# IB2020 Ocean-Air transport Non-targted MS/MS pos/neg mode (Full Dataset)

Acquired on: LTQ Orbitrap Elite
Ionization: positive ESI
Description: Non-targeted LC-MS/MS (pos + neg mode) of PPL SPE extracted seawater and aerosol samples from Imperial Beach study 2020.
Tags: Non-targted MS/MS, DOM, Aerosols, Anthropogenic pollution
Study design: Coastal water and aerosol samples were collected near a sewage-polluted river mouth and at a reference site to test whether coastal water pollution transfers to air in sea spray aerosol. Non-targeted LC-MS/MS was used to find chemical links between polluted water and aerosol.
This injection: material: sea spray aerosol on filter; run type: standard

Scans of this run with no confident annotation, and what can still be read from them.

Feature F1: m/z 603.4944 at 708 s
- 109.1009,3 (C8H13+)
- 193.0843,3 (C11H13O3+)
- 501.4270,10
- 515.4431,7
- 529.4569,26 (C33H62NaO3+ (C3H6O2 lost))
- 541.4911,6
- 543.4751,45 (C36H63O3+ (H5NaO2 lost))
- 545.4515,15 (C33H62NaO4+ (C3H6O lost))
- 585.4778,11
- 603.4907,100 (precursor)
-> Tentative composition C36H68NaO5+.

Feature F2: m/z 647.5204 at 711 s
- 123.0408,25
- 181.0820,20 (C8H14NaO3+)
- 417.3655,15
- 475.4057,17
- 515.4413,25 (C32H60NaO3+)
- 529.4571,95 (C33H62NaO3+)
- 545.4453,19
- 573.4811,47
- 587.4982,100 (C36H68NaO4+ (C2H4O2 lost))
- 629.5312,15
-> Ion C38H72NaO6+, likely [M+Na]+ of C38H72O6; structure open.

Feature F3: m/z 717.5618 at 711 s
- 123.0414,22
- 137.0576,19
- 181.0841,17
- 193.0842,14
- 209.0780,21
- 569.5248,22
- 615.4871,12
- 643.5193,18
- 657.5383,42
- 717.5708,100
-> Formula: undetermined. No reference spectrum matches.

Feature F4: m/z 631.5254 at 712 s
- 123.0411,19
- 247.2028,5 (C15H28NaO+)
- 459.4154,58 (C29H56NaO2+)
- 515.4403,5 (C32H60NaO3+)
- 517.4565,80 (C32H62NaO3+)
- 531.4719,100 (C33H64NaO3+)
- 557.4903,8
- 571.5070,15 (C38H67O3+ (H5NaO2 lost))
- 573.4827,22 (C35H66NaO4+ (C3H6O lost))
- 631.5246,62 (precursor)
-> Tentative composition C38H72NaO5+.

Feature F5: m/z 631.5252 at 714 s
- 123.0411,16
- 153.0515,7 (C6H10NaO3+)
- 459.4156,76 (C29H56NaO2+)
- 515.4344,7
- 517.4570,100 (C32H62NaO3+)
- 531.4732,76 (C33H64NaO3+)
- 557.4820,6
- 571.4926,11
- 573.4835,26 (C35H66NaO4+ (C3H6O lost))
- 631.5248,77 (precursor)
-> Tentative composition C38H72NaO5+.

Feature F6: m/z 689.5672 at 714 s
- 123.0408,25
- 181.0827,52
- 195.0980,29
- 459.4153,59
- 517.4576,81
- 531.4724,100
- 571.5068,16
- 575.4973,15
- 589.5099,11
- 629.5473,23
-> Ranked ion formulas (unconfirmed): C41H78NaO6+ (score 0.11, explains 84%). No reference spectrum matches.

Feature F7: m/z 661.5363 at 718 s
- 111.0043,36 (C3H4NaO3+)
- 123.0411,81
- 181.0825,37 (C8H14NaO3+)
- 193.0830,66 (C9H14NaO3+)
- 195.0981,36 (C9H16NaO3+)
- 489.3488,44
- 545.4488,48
- 583.5050,100
- 587.5002,88
- 601.5173,100 (C39H69O4+ (H5NaO2 lost))
-> Ion C39H74NaO6+, likely [M+Na]+ of C39H74O6; structure open. This scan alone may not settle the call.

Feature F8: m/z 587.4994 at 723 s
- 109.1003,2 (C8H13+)
- 111.0043,2 (C3H4NaO3+)
- 375.3196,2
- 499.4822,35 (C33H64NaO+ (C3H4O3 lost))
- 525.4993,9 (C35H66NaO+ (CH2O3 lost))
- 527.4437,4
- 529.4588,12
- 541.4913,2
- 569.4872,27 (C36H66NaO3+ (H2O lost))
- 587.5008,100 (precursor)
-> Tentative composition C36H68NaO4+.
